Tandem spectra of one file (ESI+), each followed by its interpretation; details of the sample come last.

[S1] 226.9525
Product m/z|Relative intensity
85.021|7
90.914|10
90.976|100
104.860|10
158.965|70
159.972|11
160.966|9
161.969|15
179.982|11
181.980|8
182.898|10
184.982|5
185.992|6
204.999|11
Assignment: Likely inorganic or metal-containing ion. (p = 0.80). Observed at 566 s.

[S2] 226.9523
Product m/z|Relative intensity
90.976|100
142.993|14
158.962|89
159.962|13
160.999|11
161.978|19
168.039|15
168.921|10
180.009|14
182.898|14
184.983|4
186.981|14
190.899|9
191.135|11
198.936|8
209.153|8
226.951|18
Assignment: Likely inorganic or metal-containing ion. (p = 0.80). Observed at 580 s.

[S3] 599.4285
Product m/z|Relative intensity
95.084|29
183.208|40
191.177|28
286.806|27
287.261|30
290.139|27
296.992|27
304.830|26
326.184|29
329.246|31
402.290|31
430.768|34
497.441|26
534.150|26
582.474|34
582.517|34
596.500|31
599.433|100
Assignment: Ion formula probably C35H60NaO6+. Another ion of the same compound would help confirm this. Some main peaks are unassigned, so the spectrum may be mixed. Observed at 517 s.

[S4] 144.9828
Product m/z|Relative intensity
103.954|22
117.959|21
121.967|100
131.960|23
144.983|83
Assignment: Likely inorganic or metal-containing ion. (p = 0.80). Observed at 556 s.

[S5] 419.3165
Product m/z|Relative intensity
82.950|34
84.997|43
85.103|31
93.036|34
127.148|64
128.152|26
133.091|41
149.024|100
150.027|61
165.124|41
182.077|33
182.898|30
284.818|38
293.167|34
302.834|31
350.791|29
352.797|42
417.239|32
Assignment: Ion formula probably C26H43O4+. Some main peaks are unassigned, so the spectrum may be mixed. Observed at 548 s.

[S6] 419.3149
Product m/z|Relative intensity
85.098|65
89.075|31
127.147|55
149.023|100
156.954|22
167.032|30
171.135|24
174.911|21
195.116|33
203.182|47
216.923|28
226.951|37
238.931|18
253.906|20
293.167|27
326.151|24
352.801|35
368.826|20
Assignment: C26H43O4+; most likely C26H42O4 as [M+H]+. No structure assigned. Some main peaks are unassigned, so the spectrum may be mixed. Observed at 547 s.

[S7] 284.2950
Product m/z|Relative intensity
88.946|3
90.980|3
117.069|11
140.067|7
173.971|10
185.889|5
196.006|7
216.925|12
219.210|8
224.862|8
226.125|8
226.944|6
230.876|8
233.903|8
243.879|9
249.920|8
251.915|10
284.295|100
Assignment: Ion formula probably C18H38NO+. Observed at 527 s.

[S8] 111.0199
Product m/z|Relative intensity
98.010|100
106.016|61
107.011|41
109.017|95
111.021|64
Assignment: Ion formula probably C2H8O3P+. This scan alone may not settle the call. Observed at 546 s.

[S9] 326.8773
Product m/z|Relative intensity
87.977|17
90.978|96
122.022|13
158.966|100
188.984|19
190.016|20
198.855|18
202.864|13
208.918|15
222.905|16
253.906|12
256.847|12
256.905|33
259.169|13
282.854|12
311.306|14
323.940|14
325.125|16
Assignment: Likely inorganic or metal-containing ion. This scan alone may not settle the call. (p = 0.78). Observed at 581 s.

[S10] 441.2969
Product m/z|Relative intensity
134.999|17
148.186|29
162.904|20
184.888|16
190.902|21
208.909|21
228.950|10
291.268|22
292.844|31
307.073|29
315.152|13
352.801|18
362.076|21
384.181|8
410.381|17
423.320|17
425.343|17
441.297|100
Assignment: Ion formula probably C26H42NaO4+. Another ion of the same compound would help confirm this. Some main peaks are unassigned, so the spectrum may be mixed. Observed at 544 s.

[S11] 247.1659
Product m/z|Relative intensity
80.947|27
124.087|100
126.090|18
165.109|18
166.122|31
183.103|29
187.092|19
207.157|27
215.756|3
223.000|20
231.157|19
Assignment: Ion formula probably C12H19N6+. This scan alone may not settle the call. Observed at 567 s.

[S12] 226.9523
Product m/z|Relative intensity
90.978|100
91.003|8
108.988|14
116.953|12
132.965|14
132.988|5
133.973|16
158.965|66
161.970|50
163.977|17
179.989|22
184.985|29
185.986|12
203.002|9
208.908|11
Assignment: Likely inorganic or metal-containing ion. (p = 0.80). Observed at 583 s.

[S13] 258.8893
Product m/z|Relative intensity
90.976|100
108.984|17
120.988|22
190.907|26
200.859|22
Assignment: Ion formula probably C7H3Cl4O2+. This scan alone may not settle the call. Some main peaks are unassigned, so the spectrum may be mixed. Observed at 583 s.

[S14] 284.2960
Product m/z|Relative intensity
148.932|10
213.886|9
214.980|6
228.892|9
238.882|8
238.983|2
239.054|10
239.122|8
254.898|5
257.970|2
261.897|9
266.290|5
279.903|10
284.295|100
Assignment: Ion formula probably C18H38NO+. This scan alone may not settle the call. Observed at 523 s.

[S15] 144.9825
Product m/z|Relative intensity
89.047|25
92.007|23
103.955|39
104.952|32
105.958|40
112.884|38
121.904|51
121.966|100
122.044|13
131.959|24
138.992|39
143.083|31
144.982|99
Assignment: Ion formula probably C5H2N2NaS+. This scan alone may not settle the call. Some main peaks are unassigned, so the spectrum may be mixed. Observed at 562 s.

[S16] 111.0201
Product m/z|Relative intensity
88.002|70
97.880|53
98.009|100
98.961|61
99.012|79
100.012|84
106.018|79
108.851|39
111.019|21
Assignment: Ion formula probably C2H8O3P+. This scan alone may not settle the call. Some main peaks are unassigned, so the spectrum may be mixed. Observed at 551 s.

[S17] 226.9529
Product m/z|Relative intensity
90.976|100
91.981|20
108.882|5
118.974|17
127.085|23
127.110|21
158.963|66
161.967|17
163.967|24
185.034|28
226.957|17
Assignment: Likely inorganic or metal-containing ion. (p = 0.80). Observed at 558 s.

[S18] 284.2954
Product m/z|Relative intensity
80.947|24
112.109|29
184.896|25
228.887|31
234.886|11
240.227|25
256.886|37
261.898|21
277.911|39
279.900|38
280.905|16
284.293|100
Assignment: Ion formula probably C18H38NO+. Some main peaks are unassigned, so the spectrum may be mixed. Observed at 526 s.

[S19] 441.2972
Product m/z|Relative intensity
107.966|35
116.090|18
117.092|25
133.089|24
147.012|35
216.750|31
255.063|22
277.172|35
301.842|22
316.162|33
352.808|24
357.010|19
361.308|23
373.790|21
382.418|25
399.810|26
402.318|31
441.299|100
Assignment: Ion formula probably C26H42NaO4+. Another ion of the same compound would help confirm this. Some main peaks are unassigned, so the spectrum may be mixed. Observed at 540 s.

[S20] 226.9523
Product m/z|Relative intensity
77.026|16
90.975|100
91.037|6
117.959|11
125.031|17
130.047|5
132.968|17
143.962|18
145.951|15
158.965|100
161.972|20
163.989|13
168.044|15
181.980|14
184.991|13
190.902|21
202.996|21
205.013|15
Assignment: Likely salt cluster ion: C3HO4F3Na3+. This scan alone may not settle the call. (p = 0.95). Observed at 573 s.

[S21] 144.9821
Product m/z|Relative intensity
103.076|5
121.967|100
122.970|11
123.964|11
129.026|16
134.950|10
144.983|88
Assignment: Likely inorganic or metal-containing ion. (p = 0.80). Observed at 577 s.

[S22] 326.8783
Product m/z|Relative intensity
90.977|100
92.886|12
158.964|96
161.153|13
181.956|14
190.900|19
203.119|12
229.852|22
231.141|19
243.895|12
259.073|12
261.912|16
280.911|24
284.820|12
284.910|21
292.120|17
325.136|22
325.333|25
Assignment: Likely inorganic or metal-containing ion. This scan alone may not settle the call. (p = 0.77). Observed at 584 s.

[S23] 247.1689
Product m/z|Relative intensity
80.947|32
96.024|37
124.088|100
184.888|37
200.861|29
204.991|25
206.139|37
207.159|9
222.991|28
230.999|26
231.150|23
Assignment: Ion formula probably C12H19N6+. This scan alone may not settle the call. Some main peaks are unassigned, so the spectrum may be mixed. Observed at 575 s.

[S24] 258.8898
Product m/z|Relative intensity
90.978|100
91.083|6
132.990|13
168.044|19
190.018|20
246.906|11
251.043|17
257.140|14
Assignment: Likely inorganic or metal-containing ion. This scan alone may not settle the call. (p = 0.76). Observed at 577 s.

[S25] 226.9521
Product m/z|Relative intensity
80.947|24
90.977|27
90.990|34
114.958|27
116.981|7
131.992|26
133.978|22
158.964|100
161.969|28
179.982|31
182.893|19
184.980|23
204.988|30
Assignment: Likely inorganic or metal-containing ion. This scan alone may not settle the call. (p = 0.78). Observed at 530 s.

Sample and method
Organism: Homo sapiens
Instrument: maXis
Material: skin swab, Foot
Clinical group: healthy
Treatment: no beauty products
Time: week 1.5
Method: C18 positive ESI, maXis Q-TOF
Data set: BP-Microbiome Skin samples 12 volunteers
